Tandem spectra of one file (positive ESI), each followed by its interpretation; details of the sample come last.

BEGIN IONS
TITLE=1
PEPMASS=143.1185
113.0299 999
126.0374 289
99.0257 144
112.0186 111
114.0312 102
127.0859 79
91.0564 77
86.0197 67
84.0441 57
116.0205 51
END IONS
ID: Best ion formula, uncertain: C7H15N2O+. Some main peaks are unassigned, so the spectrum may be mixed. It comes off at 60 s.

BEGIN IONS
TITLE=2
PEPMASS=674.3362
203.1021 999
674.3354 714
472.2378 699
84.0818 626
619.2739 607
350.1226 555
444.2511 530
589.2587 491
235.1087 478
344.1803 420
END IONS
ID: Formula: undetermined. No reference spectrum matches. It comes off at 72 s.

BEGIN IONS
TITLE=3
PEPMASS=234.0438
146.0268 999 C5H8NO2S+ (C3H4O3 lost)
85.0298 248
88.0397 177 C3H6NO2+
100.0219 149 C4H6NS+
192.0326 136 C6H10NO4S+ (C2H2O lost)
110.0694 110
175.0050 87 C6H7O4S+ (C2H5NO lost)
210.9510 77
120.0792 76
232.1080 71
END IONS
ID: Best ion formula, uncertain: C8H12NO5S+. It comes off at 81 s.

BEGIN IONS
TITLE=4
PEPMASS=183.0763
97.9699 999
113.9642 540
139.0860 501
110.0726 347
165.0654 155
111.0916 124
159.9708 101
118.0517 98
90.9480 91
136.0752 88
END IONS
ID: Ion C8H11N2O3+, likely [M+H]+ of C8H10N2O3; structure open. Some main peaks are unassigned, so the spectrum may be mixed. It comes off at 86 s.

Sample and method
Source given for the study: multiple bacteria species
Instrument: maXis
Sample metadata: material: bacterial culture; method: polar C18 reverse phase, positive ESI, maXis Q-ToF; medium: reinforced clostridial medium with bile salts; strain: Acidaminococcus sp. D21; extract: methanol; time: 72 h anaerobic incubation
Project: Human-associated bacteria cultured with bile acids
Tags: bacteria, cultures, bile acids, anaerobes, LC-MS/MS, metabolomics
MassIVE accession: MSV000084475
